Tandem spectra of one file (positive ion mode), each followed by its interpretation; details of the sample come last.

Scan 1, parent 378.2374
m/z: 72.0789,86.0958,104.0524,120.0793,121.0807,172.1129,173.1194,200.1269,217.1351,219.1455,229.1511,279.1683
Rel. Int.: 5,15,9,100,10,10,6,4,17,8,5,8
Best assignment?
[M+H]+ of C20H31N3O4; a weak lead is Phe-Leu-Val, CC(C)CC(NC(=O)C(N)Cc1ccccc1)C(=O)NC(C(=O)O)C(C)C or something close to it. Confidence 0.52. RT = 3.5 min.
Peaks: 72.0789 = C4H10N+; 86.0958 = C5H12N+; 120.0793 = C8H10N+; 200.1269 = C10H18NO3+; 219.1455 = C13H19N2O+; 229.1511 = C11H21N2O3+; 279.1683 = C15H23N2O3+ (C5H9NO lost)

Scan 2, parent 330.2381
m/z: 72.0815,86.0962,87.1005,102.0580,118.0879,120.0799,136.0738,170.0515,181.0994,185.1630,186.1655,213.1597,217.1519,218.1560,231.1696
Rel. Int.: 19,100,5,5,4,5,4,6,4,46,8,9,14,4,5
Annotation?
Ion C16H32N3O4+, likely [M+H]+ of C16H31N3O4; structure open. Confidence 0.98. RT = 2.8 min.
Structure candidates for C16H31N3O4 [M+H]+, most likely first: Leu-Val-Val, CC(C)CC(N)C(=O)NC(C(=O)NC(C(=O)O)C(C)C)C(C)C: 0.11; Ile-Val-Val, CCC(C)C(N)C(=O)NC(C(=O)NC(C(=O)O)C(C)C)C(C)C: 0.05; Val-Ile-Val, CCC(C)C(NC(=O)C(N)C(C)C)C(=O)NC(C(=O)O)C(C)C: 0.05; Val-Leu-Val, CC(C)CC(NC(=O)C(N)C(C)C)C(=O)NC(C(=O)O)C(C)C: 0.03; other: 0.76
Peaks: 72.0815 = C4H10N+; 86.0962 = C5H12N+; 120.0799 = C8H10N+; 185.1630 = C10H21N2O+; 213.1597 = C11H21N2O2+; 217.1519 = C10H21N2O3+; 231.1696 = C11H23N2O3+ (C5H9NO lost)

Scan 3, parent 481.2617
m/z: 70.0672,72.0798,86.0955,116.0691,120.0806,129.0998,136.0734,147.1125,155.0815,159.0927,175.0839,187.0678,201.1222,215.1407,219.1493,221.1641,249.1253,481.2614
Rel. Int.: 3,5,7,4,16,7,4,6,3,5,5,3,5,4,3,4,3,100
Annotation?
By mass alone: 116.0691 C5H10NO2+, 86.0955 C5H12N+, 72.0798 C4H10N+. Often a marker: 86.0955 (leucine or isoleucine immonium); isomers are possible. RT = 3.2 min

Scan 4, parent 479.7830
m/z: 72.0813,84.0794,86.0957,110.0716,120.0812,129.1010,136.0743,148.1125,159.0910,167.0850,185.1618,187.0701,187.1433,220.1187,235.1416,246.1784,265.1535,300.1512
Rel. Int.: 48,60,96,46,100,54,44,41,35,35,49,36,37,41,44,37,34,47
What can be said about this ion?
By mass alone: 86.0957 C5H12N+, 84.0794 C5H10N+, 72.0813 C4H10N+. Often a marker: 86.0957 (leucine or isoleucine immonium), 84.0794 (lysine or pipecolate immonium); isomers are possible. RT = 3.1 min

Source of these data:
Source: Mus musculus
Mass spectrometer: maXis
Preparation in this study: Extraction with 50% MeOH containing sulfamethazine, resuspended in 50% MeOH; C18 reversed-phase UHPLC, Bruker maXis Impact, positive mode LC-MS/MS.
Latitude and longitude as deposited: 34.15 N, 118.14 W
Treatment: DREADD stimulation
Extract: 50% methanol
Genotype: ChAT-Cre
Material: cecal content
Method: C18 UHPLC maXis positive
Time: post-injection day 10
Study: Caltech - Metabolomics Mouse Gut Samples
